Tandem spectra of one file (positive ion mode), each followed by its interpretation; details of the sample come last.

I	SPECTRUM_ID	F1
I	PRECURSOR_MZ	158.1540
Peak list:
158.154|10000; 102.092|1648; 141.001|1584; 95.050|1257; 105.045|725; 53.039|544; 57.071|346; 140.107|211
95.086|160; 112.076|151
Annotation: Likely formula C9H19NO ([M+H]+, ion C9H20NO+). Elutes at 1808 s.

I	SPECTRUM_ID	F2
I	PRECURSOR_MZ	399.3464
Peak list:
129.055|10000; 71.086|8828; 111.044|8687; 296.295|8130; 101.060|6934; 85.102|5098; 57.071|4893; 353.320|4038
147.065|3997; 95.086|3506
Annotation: Likely formula C24H46O4 ([M+H]+, ion C24H47O4+). Likely class: Fatty Acyls. Confidence 0.93. Elutes at 1712 s.
Peaks:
147.065: C6H11O4+
129.055: C6H9O3+
111.044: C6H7O2+
101.060: C5H9O2+
95.086: C7H11+
85.102: C6H13+
71.086: C5H11+
57.071: C4H9+
Candidates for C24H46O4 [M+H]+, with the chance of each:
0.16 bis(7-methyloctyl) hexanedioate, CC(C)CCCCCCOC(=O)CCCCC(=O)OCCCCCCC(C)C
0.03 dinonyl hexanedioate, CCCCCCCCCOC(=O)CCCCC(=O)OCCCCCCCCC
0.81 not listed

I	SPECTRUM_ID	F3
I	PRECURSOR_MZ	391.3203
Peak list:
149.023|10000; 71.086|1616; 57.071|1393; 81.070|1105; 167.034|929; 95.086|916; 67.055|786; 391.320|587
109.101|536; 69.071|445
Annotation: Ion formula C25H43O3+; adduct and structure open. Elutes at 1573 s.

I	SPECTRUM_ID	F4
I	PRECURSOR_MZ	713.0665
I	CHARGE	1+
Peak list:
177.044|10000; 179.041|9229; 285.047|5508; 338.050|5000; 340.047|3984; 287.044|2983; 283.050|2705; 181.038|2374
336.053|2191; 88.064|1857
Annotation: Not annotated. Elutes at 1715 s.

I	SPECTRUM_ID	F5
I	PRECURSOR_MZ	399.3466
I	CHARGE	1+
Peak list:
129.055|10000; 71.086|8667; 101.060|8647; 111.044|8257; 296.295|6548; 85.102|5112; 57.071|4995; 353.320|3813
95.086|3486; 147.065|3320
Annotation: Likely formula C24H46O4 ([M+H]+, ion C24H47O4+). Likely class: Fatty Acyls. Confidence 0.93. Elutes at 1854 s.
Peaks:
147.065: C6H11O4+
129.055: C6H9O3+
111.044: C6H7O2+
101.060: C5H9O2+
95.086: C7H11+
85.102: C6H13+
71.086: C5H11+
57.071: C4H9+
Candidates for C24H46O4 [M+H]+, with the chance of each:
0.16 bis(7-methyloctyl) hexanedioate, CC(C)CCCCCCOC(=O)CCCCC(=O)OCCCCCCC(C)C
0.03 dinonyl hexanedioate, CCCCCCCCCOC(=O)CCCCC(=O)OCCCCCCCCC
0.81 not listed

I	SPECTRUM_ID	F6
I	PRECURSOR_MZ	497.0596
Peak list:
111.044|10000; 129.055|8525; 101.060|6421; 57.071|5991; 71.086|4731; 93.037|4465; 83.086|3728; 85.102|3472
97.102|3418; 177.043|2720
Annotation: Small ions: 129.055 C6H9O3+, 111.044 C6H7O2+, 101.060 C5H9O2+, 97.102 C7H13+, 85.102 C6H13+, 83.086 C6H11+, 71.086 C5H11+, 57.071 C4H9+. Candidate ion formulas, none certain: C17H21O15S+ (89% of fragment height). Elutes at 1556 s.

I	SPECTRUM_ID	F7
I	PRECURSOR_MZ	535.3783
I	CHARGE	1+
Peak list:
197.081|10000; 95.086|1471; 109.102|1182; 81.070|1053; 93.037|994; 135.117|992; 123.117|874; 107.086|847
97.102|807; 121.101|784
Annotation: Tentative composition C35H51O4+. Confidence 0.69. Elutes at 1563 s.
Peaks:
197.081: C10H13O4+
135.117: C10H15+
123.117: C9H15+
121.101: C9H13+
109.102: C8H13+
107.086: C8H11+
97.102: C7H13+
95.086: C7H11+
81.070: C6H9+

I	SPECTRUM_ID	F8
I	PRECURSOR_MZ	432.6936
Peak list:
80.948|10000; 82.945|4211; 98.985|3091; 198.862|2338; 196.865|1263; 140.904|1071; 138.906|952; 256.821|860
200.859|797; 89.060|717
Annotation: Likely inorganic or metal-containing ion. Confidence 0.80. Elutes at 1827 s.

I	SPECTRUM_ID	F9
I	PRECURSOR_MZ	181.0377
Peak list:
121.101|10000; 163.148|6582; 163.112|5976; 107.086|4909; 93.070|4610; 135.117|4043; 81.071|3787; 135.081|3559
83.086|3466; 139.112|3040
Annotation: No confident match or formula. Elutes at 1752 s.

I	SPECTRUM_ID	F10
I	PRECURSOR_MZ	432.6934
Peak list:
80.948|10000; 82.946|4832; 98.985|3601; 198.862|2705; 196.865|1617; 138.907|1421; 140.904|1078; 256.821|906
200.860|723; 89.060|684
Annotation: Likely inorganic or metal-containing ion. Confidence 0.80. Elutes at 1794 s.

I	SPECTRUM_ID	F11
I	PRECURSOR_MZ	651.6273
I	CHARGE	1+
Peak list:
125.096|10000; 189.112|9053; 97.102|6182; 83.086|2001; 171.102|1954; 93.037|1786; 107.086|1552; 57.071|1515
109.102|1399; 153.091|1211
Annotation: Candidate ion formulas, none certain: C42H83O4+ (95% of fragment height). If right, neutral C42H82O4, [M+H]+. Under C42H83O4+: peaks explained: 189.112 C9H17O4+, 171.102 C9H15O3+, 153.091 C9H13O2+, 125.096 C8H13O+, 109.102 C8H13+, 107.086 C8H11+, 97.102 C7H13+, 83.086 C6H11+, 57.071 C4H9+. Elutes at 1609 s.

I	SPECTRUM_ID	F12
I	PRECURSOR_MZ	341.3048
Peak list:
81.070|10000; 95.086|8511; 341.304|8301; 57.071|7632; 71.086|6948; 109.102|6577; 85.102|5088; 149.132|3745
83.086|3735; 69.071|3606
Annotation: Likely the lipid MG 18:0 (C21H42O4, [M+H-H2O]+). Confidence 0.83. Elutes at 1570 s.
Peaks:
341.304: C21H41O3+ precursor
149.132: C11H17+
109.102: C8H13+
95.086: C7H11+
85.102: C6H13+
83.086: C6H11+
81.070: C6H9+
71.086: C5H11+
69.071: C5H9+
57.071: C4H9+

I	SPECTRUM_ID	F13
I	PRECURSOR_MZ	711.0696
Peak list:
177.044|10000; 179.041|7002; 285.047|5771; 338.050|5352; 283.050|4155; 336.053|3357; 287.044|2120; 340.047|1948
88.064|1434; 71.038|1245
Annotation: Not annotated. Elutes at 1672 s.

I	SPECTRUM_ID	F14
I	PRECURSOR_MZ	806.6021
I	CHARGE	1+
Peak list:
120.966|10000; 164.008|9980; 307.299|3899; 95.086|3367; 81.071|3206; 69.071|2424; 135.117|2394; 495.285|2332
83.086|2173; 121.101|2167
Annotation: Tentative composition C45H86NNaO7P+. Confidence 0.65. Elutes at 1549 s.
Peaks:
495.285: C25H45NaO6P+
164.008: C2H8NNaO4P+
135.117: C10H15+
121.101: C9H13+
95.086: C7H11+
83.086: C6H11+
81.071: C6H9+
69.071: C5H9+

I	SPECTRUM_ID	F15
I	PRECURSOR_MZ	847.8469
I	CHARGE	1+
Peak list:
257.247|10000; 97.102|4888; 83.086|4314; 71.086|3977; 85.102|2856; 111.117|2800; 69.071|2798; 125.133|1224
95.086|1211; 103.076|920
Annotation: Small ions: 125.133 C9H17+, 111.117 C8H15+, 103.076 C5H11O2+, 97.102 C7H13+, 95.086 C7H11+, 85.102 C6H13+, 83.086 C6H11+, 71.086 C5H11+, 69.071 C5H9+. Elutes at 1758 s.

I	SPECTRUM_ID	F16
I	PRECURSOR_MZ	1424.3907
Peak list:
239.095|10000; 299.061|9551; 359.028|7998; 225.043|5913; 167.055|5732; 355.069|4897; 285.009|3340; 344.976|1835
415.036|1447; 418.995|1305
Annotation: Likely siloxane background ion. Confidence 0.95. Elutes at 1583 s.

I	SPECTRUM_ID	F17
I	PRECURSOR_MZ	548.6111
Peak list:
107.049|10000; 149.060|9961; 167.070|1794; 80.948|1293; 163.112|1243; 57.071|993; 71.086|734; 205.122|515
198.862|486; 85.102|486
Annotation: Small ions: 107.049 C7H7O+, 71.086 C5H11+. Elutes at 1824 s.

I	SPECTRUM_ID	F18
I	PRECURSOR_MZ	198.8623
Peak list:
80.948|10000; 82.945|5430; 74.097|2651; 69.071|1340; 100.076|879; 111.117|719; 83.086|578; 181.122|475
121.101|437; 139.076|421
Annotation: Not annotated. Elutes at 1841 s.

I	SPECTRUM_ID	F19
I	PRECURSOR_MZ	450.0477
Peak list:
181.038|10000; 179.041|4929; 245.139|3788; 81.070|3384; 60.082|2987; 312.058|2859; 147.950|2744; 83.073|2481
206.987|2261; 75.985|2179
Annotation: Small ions: 81.070 C6H9+, 60.082 C3H10N+. Elutes at 1844 s.

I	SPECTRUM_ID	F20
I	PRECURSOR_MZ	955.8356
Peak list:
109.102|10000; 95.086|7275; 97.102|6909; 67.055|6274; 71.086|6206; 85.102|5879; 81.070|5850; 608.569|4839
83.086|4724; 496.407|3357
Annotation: Small ions: 109.102 C8H13+, 97.102 C7H13+, 95.086 C7H11+, 85.102 C6H13+, 83.086 C6H11+, 81.070 C6H9+, 71.086 C5H11+, 67.055 C5H7+. Elutes at 1646 s.

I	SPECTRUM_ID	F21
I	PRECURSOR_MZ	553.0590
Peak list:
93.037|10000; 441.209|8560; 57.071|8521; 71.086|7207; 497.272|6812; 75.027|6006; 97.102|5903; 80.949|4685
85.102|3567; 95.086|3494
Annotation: Small ions: 97.102 C7H13+, 95.086 C7H11+, 85.102 C6H13+, 71.086 C5H11+. Elutes at 1653 s.

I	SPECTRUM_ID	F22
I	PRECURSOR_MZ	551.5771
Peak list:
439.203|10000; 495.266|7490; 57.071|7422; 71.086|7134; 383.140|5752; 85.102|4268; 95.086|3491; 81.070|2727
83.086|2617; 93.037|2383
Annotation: Tentative composition C37H75O2+. Another ion of the same compound would help confirm this. Confidence 0.60. Elutes at 1666 s.
Peaks:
95.086: C7H11+
85.102: C6H13+
83.086: C6H11+
81.070: C6H9+
71.086: C5H11+
57.071: C4H9+

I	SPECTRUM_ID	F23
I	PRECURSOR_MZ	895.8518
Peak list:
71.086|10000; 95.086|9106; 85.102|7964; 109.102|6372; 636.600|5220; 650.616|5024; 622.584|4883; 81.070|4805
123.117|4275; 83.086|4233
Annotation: Tentative composition C56H112NO6+. Elutes at 1699 s.

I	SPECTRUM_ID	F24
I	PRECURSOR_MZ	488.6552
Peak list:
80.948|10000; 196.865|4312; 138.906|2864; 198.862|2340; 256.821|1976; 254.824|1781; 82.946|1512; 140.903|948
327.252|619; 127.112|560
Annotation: Likely inorganic or metal-containing ion. Confidence 0.80. Elutes at 1663 s.

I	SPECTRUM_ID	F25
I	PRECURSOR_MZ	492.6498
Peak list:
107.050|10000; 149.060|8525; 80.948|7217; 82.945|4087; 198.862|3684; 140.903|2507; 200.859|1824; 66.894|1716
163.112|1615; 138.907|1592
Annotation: Small ions: 107.050 C7H7O+. Elutes at 1689 s.

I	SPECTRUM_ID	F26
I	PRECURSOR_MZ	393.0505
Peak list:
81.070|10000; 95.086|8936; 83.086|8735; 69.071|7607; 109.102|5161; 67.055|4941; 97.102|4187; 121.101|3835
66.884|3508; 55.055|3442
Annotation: Small ions: 121.101 C9H13+, 109.102 C8H13+, 97.102 C7H13+, 95.086 C7H11+, 83.086 C6H11+, 81.070 C6H9+, 69.071 C5H9+, 67.055 C5H7+. Candidate ion formulas, none certain: C16H19Cl2O7+ (82% of fragment height). Elutes at 1566 s.

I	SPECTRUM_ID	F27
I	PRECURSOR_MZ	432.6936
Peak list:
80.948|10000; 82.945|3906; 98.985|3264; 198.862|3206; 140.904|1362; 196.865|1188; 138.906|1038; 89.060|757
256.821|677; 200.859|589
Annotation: Likely inorganic or metal-containing ion. Confidence 0.80. Elutes at 1659 s.

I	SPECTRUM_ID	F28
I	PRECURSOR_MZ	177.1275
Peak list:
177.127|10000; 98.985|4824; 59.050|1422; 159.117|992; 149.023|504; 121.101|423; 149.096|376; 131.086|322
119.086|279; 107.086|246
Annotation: Ion formula C12H17O+; adduct and structure open. Elutes at 1606 s.

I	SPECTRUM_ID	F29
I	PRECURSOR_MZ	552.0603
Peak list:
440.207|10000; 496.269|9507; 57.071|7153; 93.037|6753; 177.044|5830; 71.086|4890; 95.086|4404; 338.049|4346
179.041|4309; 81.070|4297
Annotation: Small ions: 95.086 C7H11+, 81.070 C6H9+, 71.086 C5H11+, 57.071 C4H9+. Elutes at 1692 s.

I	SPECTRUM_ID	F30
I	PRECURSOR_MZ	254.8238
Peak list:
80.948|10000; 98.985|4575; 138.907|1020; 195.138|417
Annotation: Likely salt cluster ion: Cl4Na5+. Confidence 0.96. Elutes at 1735 s.

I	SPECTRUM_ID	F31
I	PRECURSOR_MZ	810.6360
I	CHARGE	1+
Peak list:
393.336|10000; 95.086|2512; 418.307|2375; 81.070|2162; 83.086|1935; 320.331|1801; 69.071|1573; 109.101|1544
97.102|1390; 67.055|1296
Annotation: Tentative composition C47H89NO7P+. Likely class: Glycerophospholipids. Confidence 0.86. Elutes at 1543 s.
Peaks:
418.307: C26H42O4+•
109.101: C8H13+
97.102: C7H13+
95.086: C7H11+
83.086: C6H11+
81.070: C6H9+
69.071: C5H9+
67.055: C5H7+

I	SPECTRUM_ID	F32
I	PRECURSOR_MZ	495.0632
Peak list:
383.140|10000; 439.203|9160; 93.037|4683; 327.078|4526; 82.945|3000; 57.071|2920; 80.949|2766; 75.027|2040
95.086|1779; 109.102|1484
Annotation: Small ions: 109.102 C8H13+, 95.086 C7H11+, 57.071 C4H9+. Elutes at 1672 s.

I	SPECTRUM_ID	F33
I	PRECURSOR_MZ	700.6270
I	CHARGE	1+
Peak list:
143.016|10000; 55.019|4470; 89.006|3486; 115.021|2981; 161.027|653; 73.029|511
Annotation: Small ions: 73.029 C3H5O2+, 55.019 C3H3O+. Elutes at 1622 s.

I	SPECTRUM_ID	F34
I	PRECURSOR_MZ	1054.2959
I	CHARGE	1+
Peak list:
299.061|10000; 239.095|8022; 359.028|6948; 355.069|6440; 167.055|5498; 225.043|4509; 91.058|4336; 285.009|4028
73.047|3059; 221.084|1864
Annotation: Likely siloxane background ion. Confidence 0.95. Elutes at 1550 s.

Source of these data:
Source given for the study: Bathymodiolus antarcticus|1684310
Mass spectrometer: Q Exactive
Preparation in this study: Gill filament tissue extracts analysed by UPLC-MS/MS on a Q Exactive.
Material: gill filament
Title: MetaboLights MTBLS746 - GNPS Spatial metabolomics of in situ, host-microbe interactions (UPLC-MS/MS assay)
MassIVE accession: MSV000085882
